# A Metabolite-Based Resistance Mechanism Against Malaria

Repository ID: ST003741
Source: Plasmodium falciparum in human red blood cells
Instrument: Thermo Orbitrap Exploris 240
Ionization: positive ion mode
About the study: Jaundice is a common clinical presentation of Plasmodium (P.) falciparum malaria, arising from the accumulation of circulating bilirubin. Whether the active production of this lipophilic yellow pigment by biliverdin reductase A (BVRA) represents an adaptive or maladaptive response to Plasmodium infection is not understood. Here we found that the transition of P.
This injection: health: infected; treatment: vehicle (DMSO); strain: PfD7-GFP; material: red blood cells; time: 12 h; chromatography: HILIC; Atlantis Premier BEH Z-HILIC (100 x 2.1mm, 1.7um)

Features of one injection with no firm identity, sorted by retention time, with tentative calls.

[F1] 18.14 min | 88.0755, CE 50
main peaks (15-100%) | 88.0756 [precursor] / 70.0651 [C4H8N+ (H2O lost)] / 43.0178 [C2H3O+ (C2H7N lost)]
other peaks (0-15%) | 52.1301
Assignment: Ion C4H10NO+, likely [M+H]+ of C4H9NO; structure open.
Chance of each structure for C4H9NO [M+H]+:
Dimethylacetamide, CC(=O)N(C)C 0.24
3-aminobutan-2-one, CC(=O)C(C)N 0.07
pyrrolidin-3-ol, OC1CCNC1 0.04
2-(1-Aziridinyl)ethanol, OCCN1CC1 0.03
not listed 0.62

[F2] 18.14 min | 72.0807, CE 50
main peaks (15-100%) | 72.0807 [precursor] / 55.0543 [C4H7+ (NH3 lost)]
other peaks (0-15%) | 57.0571 / 52.2935 / 44.0494 [C2H6N+ (C2H4 lost)]
Assignment: Ion C4H10N+, likely [M+H]+ of C4H9N; structure open.
Chance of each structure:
Pyrrolidine, C1CCNC1 as [M+H]+ 0.12
1-amino-2-methylpropan-2-ol, CC(C)(O)CN as [M+H-H2O]+ 0.05
not listed 0.83

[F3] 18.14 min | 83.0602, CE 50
main peaks (15-100%) | 83.0602 [precursor] / 42.0338 [C2H4N+ (C2H3N lost)]
other peaks (0-15%) | 68.0637 / 60.6878 / 57.6918 / 53.5909
Assignment: The ion is C4H7N2+. This scan alone may not settle the call.

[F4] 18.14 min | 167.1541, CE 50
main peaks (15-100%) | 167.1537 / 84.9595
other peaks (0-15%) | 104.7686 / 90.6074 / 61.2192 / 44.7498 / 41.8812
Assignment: Best ion formula, uncertain: C10H19N2+. This scan alone may not settle the call.

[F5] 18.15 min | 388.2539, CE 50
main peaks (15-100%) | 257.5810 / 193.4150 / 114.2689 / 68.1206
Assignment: Best ion formula, uncertain: C16H38NO9+. This scan alone may not settle the call. Some main peaks are unassigned, so the spectrum may be mixed. The spectrum may be mixed.

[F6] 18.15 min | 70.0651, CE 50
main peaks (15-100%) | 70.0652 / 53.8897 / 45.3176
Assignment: The ion is C4H8N+. Possibly formed in the source.

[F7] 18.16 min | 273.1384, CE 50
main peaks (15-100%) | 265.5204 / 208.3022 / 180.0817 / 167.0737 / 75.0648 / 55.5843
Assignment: The ion is C19H17N2+. This scan alone may not settle the call. Some main peaks are unassigned, so the spectrum may be mixed.

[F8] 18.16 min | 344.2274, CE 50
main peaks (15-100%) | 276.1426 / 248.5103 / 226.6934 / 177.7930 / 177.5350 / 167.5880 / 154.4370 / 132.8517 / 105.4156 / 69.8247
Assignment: Best ion formula, uncertain: C14H34NO8+. This scan alone may not settle the call. Some main peaks are unassigned, so the spectrum may be mixed.
